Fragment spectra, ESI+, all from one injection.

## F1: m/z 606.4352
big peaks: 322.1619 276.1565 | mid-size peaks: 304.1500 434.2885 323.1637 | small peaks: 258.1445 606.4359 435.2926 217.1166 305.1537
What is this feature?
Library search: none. Formula candidates: C35H60NO7+ (93% of fragment height). Eluted at 10.0 min.

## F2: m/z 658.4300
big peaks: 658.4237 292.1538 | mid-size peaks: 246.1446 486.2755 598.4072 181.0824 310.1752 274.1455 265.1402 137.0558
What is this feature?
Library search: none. Formula: undetermined. Losses from the precursor: C2H4O2 to 598.4072. Eluted at 9.8 min.

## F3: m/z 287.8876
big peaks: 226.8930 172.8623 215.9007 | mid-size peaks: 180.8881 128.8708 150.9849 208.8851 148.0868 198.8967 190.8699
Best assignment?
Reads as inorganic or metal-containing ion. A better scan would help confirm this. (p = 0.78). Eluted at 13.4 min.

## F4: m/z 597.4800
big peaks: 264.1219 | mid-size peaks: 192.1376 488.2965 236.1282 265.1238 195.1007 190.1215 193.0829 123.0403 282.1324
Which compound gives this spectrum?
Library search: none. Formula candidates: C34H65N2O6+ (89% of fragment height). Eluted at 10.3 min.

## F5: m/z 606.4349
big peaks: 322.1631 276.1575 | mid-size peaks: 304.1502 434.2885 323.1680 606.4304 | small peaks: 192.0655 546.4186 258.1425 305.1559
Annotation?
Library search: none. Formula candidates: C35H60NO7+ (93% of fragment height). Eluted at 10.0 min.

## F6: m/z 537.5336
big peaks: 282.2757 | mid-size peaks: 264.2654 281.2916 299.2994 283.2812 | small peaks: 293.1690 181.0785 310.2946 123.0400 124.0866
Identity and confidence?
Best ion formula, uncertain: C34H69N2O2+. (p = 0.59). Eluted at 10.6 min.
Fragment ions: 264.2654 C18H34N+; 281.2916 C18H37N2+; 282.2757 C18H36NO+
Ranked candidates for C34H68N2O2 [M+H]+: N-[2-(hexadecanoylamino)ethyl]hexadecanamide, CCCCCCCCCCCCCCCC(=O)NCCNC(=O)CCCCCCCCCCCCCCC (40%); other (60%)

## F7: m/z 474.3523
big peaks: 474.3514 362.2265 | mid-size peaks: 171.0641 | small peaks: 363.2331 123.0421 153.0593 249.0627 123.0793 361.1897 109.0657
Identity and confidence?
Best ion formula, uncertain: C29H48NO4+. A better scan would help confirm this. Eluted at 9.7 min.

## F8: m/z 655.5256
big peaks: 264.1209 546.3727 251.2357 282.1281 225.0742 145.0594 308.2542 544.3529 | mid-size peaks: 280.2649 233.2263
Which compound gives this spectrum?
Best ion formula, uncertain: C37H71N2O7+. (p = 0.56). Eluted at 11.4 min.
Fragment ions: 145.0594 C5H9N2O3+; 225.0742 C11H13O5+; 233.2263 C17H29+; 251.2357 C17H31O+; 264.1209 C14H18NO4+; 280.2649 C18H34NO+; 308.2542 C19H34NO2+
Ranked candidates for C37H70N2O7 [M+H]+: CC(C)CCCCCCCCCCCC(=O)OC(CCCCCCCCCCCC(C)C)CC(=O)NCC(=O)NC(CO)C(=O)O (40%); other (60%)

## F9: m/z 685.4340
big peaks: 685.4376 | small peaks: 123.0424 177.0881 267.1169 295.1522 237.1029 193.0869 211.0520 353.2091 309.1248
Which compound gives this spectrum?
The ion is C42H63NaO4P+. This ion alone may not settle the call. Eluted at 12.8 min.

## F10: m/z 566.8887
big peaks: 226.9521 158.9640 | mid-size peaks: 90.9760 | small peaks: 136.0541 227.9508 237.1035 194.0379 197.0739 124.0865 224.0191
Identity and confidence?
Reads as inorganic or metal-containing ion. (p = 0.80). Eluted at 13.2 min.

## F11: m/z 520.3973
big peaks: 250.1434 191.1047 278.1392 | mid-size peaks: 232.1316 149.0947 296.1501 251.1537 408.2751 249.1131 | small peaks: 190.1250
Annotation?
Best ion formula, uncertain: C31H54NO5+. A better scan would help confirm this. (p = 0.76). Eluted at 10.1 min.
Fragment ions: 149.0947 C10H13O+; 191.1047 C12H15O2+; 232.1316 C14H18NO2+; 249.1131 C14H17O4+; 250.1434 C14H20NO3+; 278.1392 C15H20NO4+; 296.1501 C15H22NO5+; 408.2751 C23H38NO5+

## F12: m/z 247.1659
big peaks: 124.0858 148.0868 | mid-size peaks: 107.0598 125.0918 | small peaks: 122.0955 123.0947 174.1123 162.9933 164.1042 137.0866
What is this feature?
Best ion formula, uncertain: C12H19N6+. (p = 0.74). Eluted at 13.2 min.
Fragment ions: 107.0598 C6H7N2+; 122.0955 C8H12N+; 124.0858 C6H10N3+; 148.0868 C8H10N3+ (C4H9N3 lost)

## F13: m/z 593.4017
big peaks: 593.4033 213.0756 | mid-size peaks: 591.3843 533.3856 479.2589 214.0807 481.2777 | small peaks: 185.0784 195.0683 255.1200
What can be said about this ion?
Likely formula C32H58O8 ([M+Na]+, ion C32H58NaO8+). A better scan would help confirm this. (p = 0.81). Eluted at 10.0 min.
Fragment ions: 213.0756 C10H13O5+; 479.2589 C24H40NaO8+; 481.2777 C24H42NaO8+; 533.3856 C32H53O6+ (H5NaO2 lost); 593.4033 C32H58NaO8+ precursor
Ranked candidates for C32H58O8 [M+Na]+: tris(2-ethylhexyl) 2-acetyloxypropane-1,2,3-tricarboxylate, CCCCC(CC)COC(=O)CC(CC(=O)OCC(CC)CCCC)(OC(C)=O)C(=O)OCC(CC)CCCC (46%); CC(=O)OC(CC(=O)OCCCCCC(C)C)(CC(=O)OCCCCCC(C)C)C(=O)OCCCCCC(C)C (5%); other (49%)

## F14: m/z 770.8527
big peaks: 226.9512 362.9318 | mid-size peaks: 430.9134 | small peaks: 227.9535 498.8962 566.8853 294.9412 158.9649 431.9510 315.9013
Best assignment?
Probably not a sample metabolite as such: salt cluster ion, C11H7O18F6Na10+. (p = 0.90). Eluted at 13.2 min.

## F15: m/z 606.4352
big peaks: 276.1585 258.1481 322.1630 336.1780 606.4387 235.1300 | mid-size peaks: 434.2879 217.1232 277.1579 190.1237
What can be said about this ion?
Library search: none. Formula candidates: C35H60NO7+ (94% of fragment height). Eluted at 9.9 min.

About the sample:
Organisms in the study include: Homo sapiens, Bacteria
Acquired on: Orbitrap Fusion
Preparation in this study: Fecal samples; TMT MS3 quantitative proteomics on Orbitrap Fusion; metabolomics by LC-MS/MS on Bruker Maxis qTOF.
Study design: Fecal samples from patients with ulcerative colitis of varying endoscopic severity were profiled by metabolomics and TMT metaproteomics. The design compares severity groups (UC 1 to 5) based on clinical endoscopic scores.
Study: UC Severity Multiomics MSV000082094
Accession: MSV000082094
